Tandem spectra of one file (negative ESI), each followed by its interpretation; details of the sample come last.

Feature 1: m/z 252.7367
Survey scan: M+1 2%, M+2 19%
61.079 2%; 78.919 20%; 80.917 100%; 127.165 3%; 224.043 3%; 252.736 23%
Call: Likely inorganic or metal-containing ion. Estimated probability 0.65. Observed at 7.6 min. Collision energy 53.

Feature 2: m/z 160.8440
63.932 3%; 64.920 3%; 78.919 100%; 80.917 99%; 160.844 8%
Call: Likely inorganic or metal-containing ion. Estimated probability 0.65. Observed at 7.7 min. Collision energy 53.

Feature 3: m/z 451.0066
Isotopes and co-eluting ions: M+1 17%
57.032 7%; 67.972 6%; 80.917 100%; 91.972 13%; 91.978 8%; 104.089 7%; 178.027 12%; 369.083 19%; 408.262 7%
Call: Likely inorganic or metal-containing ion. Estimated probability 0.80. Observed at 7.7 min. Collision energy 53.

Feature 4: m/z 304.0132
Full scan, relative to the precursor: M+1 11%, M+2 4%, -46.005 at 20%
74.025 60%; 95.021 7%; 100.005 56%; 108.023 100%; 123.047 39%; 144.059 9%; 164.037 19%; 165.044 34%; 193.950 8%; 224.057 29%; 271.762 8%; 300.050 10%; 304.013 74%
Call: Precursor loses SO3 to 224.057. Observed at 7.8 min. Collision energy 53.

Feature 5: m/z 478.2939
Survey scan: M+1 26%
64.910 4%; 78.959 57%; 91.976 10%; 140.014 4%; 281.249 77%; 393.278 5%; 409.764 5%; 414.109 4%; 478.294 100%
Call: C23H45NO7P-; most likely C23H46NO7P as [M-H]-. No structure assigned. Likely class: Glycerophospholipids. Estimated probability 0.96. Observed at 7.9 min. Collision energy 53.
Assigned peaks: 78.959 O3P-; 281.249 C18H33O2-; 393.278 C20H42O5P- (loss of C3H3NO2); 478.294 precursor

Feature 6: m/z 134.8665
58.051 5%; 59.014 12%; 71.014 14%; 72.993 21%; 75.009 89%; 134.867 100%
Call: No confident match or formula. The spectrum may be mixed. Observed at 8.1 min. Collision energy 53.

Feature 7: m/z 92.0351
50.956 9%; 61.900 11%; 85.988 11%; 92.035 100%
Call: Best ion formula, uncertain: C2H6NO3-. Observed at 8.2 min. Collision energy 53.

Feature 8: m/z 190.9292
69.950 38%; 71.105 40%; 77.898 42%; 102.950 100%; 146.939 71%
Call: Likely inorganic or metal-containing ion. Estimated probability 0.65. Observed at 8.3 min. Collision energy 53.

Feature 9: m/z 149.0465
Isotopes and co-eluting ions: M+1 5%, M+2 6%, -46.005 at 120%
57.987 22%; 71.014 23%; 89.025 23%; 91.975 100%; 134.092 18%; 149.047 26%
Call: Not annotated. Observed at 8.4 min. Collision energy 53.

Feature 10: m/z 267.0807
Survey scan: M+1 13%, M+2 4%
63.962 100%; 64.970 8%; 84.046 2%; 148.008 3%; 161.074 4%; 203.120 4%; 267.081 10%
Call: Best ion formula, uncertain: C12H15N2O3S-. Estimated probability 0.74. Observed at 8.6 min. Collision energy 53.
Assigned peaks: 64.970 HO2S-; 203.120 C12H15N2O- (loss of O2S); 267.081 precursor

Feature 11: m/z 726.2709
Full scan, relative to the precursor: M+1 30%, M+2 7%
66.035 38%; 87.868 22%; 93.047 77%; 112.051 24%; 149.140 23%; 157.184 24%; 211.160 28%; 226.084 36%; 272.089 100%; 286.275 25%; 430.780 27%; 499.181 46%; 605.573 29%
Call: Unknown. Observed at 8.7 min. Collision energy 53.

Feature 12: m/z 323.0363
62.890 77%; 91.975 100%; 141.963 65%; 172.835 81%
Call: Likely inorganic or metal-containing ion. Estimated probability 0.65. Observed at 9.6 min. Collision energy 53.

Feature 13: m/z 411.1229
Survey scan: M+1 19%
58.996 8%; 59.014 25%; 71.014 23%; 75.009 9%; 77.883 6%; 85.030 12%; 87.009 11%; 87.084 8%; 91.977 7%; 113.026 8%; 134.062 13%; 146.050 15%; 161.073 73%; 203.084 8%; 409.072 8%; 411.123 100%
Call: Not annotated. Observed at 9.9 min. Collision energy 53.

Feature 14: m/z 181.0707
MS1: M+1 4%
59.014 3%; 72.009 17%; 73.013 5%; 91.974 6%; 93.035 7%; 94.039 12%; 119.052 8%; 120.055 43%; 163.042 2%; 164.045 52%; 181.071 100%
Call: Precursor loses NH3 to 164.045. Observed at 10.1 min. Collision energy 53.

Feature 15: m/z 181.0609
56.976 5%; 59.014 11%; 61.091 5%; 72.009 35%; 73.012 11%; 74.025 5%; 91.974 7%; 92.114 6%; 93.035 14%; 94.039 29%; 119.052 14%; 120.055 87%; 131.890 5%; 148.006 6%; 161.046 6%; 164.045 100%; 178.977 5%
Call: Not annotated. The spectrum may be mixed. Observed at 10.1 min. Collision energy 53.

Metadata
Species: Rattus norvegicus
Mass spectrometer: Thermo Q Exactive Orbitrap
This injection: treatment: vehicle (saline); health: control (group housed); material: serum; time: 3 weeks treatment; chromatography: HILIC; SeQuant ZIC-HILIC (150 x 2.1mm,5um); group: Control
Project: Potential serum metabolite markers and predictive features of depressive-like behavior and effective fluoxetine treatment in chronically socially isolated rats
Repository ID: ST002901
